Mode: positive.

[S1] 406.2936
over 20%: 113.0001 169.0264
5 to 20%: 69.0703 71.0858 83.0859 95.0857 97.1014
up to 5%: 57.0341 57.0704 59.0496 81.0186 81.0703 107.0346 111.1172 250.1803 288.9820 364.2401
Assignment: Low-mass fragments fit 97.1014 C7H13+, 95.0857 C7H11+, 83.0859 C6H11+, 71.0858 C5H11+, 69.0703 C5H9+. Observed at 496 s.

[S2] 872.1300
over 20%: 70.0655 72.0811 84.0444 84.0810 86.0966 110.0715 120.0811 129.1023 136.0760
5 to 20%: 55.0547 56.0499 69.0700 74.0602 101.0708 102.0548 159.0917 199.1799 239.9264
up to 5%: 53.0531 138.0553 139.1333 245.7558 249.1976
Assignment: Low-mass fragments fit 159.0917 C10H11N2+, 136.0760 C8H10NO+, 129.1023 C6H13N2O+, 120.0811 C8H10N+, 110.0715 C5H8N3+, 102.0548 C4H8NO2+, 101.0708 C4H9N2O+, 86.0966 C5H12N+, 84.0810 C5H10N+, 84.0444 C4H6NO+, 74.0602 C3H8NO+, 72.0811 C4H10N+, 70.0655 C4H8N+, 69.0700 C5H9+, 56.0499 C3H6N+, 55.0547 C4H7+. Observed at 318 s.

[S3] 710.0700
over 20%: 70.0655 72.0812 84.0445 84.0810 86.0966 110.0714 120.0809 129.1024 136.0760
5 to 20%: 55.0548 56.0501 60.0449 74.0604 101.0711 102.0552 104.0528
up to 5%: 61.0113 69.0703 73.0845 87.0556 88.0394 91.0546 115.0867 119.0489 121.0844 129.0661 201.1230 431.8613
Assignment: Low-mass fragments fit 136.0760 C8H10NO+, 129.1024 C6H13N2O+, 120.0809 C8H10N+, 110.0714 C5H8N3+, 102.0552 C4H8NO2+, 101.0711 C4H9N2O+, 86.0966 C5H12N+, 84.0810 C5H10N+, 84.0445 C4H6NO+, 74.0604 C3H8NO+, 72.0812 C4H10N+, 70.0655 C4H8N+, 60.0449 C2H6NO+, 56.0501 C3H6N+, 55.0548 C4H7+. Observed at 282 s.

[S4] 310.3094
over 20%: 57.0705 [C4H9+] 71.0859 [C5H11+] 81.0702 [C6H9+] 85.1013 [C6H13+] 86.0966 [C5H12N+] 95.0857 [C7H11+] 104.1072 [C5H14NO+] 109.1015 [C8H13+] 184.0735 213.9567 240.0995 252.9565 256.0029 310.3107 [C20H40NO+ (precursor)]
5 to 20%: 55.0548 [C4H7+] 67.0546 [C5H7+] 69.0703 [C5H9+] 83.0859 [C6H11+] 97.1015 [C7H13+] 123.1169 [C9H15+] 214.9402 273.0071 274.0137 290.1506 307.6638
up to 5%: 257.0062 269.9847 271.9827
Assignment: Best ion formula, uncertain: C20H40NO+. This scan alone may not settle the call. Observed at 410 s.

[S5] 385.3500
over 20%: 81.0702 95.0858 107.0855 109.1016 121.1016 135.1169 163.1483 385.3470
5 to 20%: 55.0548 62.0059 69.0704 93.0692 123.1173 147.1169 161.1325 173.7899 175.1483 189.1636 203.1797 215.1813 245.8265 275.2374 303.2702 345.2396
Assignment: Low-mass fragments fit 163.1483 C12H19+, 161.1325 C12H17+, 147.1169 C11H15+, 135.1169 C10H15+, 123.1173 C9H15+, 121.1016 C9H13+, 109.1016 C8H13+, 107.0855 C8H11+, 95.0858 C7H11+, 81.0702 C6H9+, 69.0704 C5H9+, 55.0548 C4H7+. Observed at 418 s.

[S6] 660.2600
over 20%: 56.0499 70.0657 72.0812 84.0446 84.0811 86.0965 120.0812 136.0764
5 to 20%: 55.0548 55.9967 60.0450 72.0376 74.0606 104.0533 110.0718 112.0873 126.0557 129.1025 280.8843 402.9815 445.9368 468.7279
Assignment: Low-mass fragments fit 136.0764 C8H10NO+, 129.1025 C6H13N2O+, 126.0557 C6H8NO2+, 120.0812 C8H10N+, 112.0873 C5H10N3+, 110.0718 C5H8N3+, 86.0965 C5H12N+, 84.0811 C5H10N+, 84.0446 C4H6NO+, 74.0606 C3H8NO+, 72.0812 C4H10N+, 70.0657 C4H8N+, 60.0450 C2H6NO+, 56.0499 C3H6N+, 55.0548 C4H7+. Observed at 329 s.

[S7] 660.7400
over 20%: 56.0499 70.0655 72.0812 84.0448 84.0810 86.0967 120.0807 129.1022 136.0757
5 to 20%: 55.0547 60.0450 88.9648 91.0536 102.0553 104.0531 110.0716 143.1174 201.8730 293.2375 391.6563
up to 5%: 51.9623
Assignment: Low-mass fragments fit 136.0757 C8H10NO+, 129.1022 C6H13N2O+, 120.0807 C8H10N+, 110.0716 C5H8N3+, 102.0553 C4H8NO2+, 86.0967 C5H12N+, 84.0810 C5H10N+, 84.0448 C4H6NO+, 72.0812 C4H10N+, 70.0655 C4H8N+, 60.0450 C2H6NO+, 56.0499 C3H6N+, 55.0547 C4H7+. Tentative formulas, best first: C46H94N+ (51% of fragment height). Observed at 327 s.

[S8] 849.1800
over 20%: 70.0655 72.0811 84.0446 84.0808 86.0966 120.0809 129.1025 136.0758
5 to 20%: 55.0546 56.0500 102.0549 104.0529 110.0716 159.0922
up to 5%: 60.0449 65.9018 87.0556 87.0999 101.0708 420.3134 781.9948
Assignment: Low-mass fragments fit 159.0922 C10H11N2+, 136.0758 C8H10NO+, 129.1025 C6H13N2O+, 120.0809 C8H10N+, 110.0716 C5H8N3+, 102.0549 C4H8NO2+, 86.0966 C5H12N+, 84.0808 C5H10N+, 84.0446 C4H6NO+, 72.0811 C4H10N+, 70.0655 C4H8N+, 56.0500 C3H6N+, 55.0546 C4H7+. Observed at 322 s.

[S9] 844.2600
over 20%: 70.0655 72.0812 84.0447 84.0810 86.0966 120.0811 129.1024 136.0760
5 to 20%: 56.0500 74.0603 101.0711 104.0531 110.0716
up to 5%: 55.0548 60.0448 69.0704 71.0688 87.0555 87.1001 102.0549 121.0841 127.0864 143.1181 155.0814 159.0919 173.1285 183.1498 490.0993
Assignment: Low-mass fragments fit 136.0760 C8H10NO+, 129.1024 C6H13N2O+, 120.0811 C8H10N+, 110.0716 C5H8N3+, 101.0711 C4H9N2O+, 86.0966 C5H12N+, 84.0810 C5H10N+, 84.0447 C4H6NO+, 74.0603 C3H8NO+, 72.0812 C4H10N+, 70.0655 C4H8N+, 56.0500 C3H6N+. Observed at 286 s.

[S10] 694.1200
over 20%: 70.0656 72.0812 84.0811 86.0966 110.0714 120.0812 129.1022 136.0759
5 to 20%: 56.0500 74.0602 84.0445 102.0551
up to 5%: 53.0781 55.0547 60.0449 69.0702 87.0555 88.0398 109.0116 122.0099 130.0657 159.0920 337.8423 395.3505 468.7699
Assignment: Low-mass fragments fit 136.0759 C8H10NO+, 129.1022 C6H13N2O+, 120.0812 C8H10N+, 110.0714 C5H8N3+, 102.0551 C4H8NO2+, 86.0966 C5H12N+, 84.0811 C5H10N+, 84.0445 C4H6NO+, 74.0602 C3H8NO+, 72.0812 C4H10N+, 70.0656 C4H8N+, 56.0500 C3H6N+. Observed at 271 s.

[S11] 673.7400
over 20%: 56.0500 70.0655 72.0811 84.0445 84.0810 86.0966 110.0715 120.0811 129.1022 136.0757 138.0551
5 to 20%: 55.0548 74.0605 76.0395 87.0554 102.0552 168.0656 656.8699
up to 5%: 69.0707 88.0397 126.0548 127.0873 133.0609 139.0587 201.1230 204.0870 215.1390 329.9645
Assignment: Low-mass fragments fit 168.0656 C8H10NO3+, 138.0551 C7H8NO2+, 136.0757 C8H10NO+, 129.1022 C6H13N2O+, 120.0811 C8H10N+, 110.0715 C5H8N3+, 102.0552 C4H8NO2+, 87.0554 C3H7N2O+, 86.0966 C5H12N+, 84.0810 C5H10N+, 84.0445 C4H6NO+, 76.0395 C2H6NO2+, 74.0605 C3H8NO+, 72.0811 C4H10N+, 70.0655 C4H8N+, 56.0500 C3H6N+, 55.0548 C4H7+. Observed at 299 s.

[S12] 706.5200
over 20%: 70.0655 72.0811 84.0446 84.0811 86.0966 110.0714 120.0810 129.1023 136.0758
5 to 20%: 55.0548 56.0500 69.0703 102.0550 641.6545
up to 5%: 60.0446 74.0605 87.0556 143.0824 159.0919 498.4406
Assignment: Low-mass fragments fit 136.0758 C8H10NO+, 129.1023 C6H13N2O+, 120.0810 C8H10N+, 110.0714 C5H8N3+, 102.0550 C4H8NO2+, 86.0966 C5H12N+, 84.0811 C5H10N+, 84.0446 C4H6NO+, 72.0811 C4H10N+, 70.0655 C4H8N+, 69.0703 C5H9+, 56.0500 C3H6N+, 55.0548 C4H7+. Observed at 299 s.

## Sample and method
Source: Mus musculus
Instrument: Q Exactive
Preparation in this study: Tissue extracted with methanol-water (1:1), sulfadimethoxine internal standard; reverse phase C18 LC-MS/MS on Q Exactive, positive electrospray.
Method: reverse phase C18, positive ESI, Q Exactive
Extract: methanol-water (1:1)
Data set: ABX 3D Mouse Plates 1-16
Keywords: 3DMouse
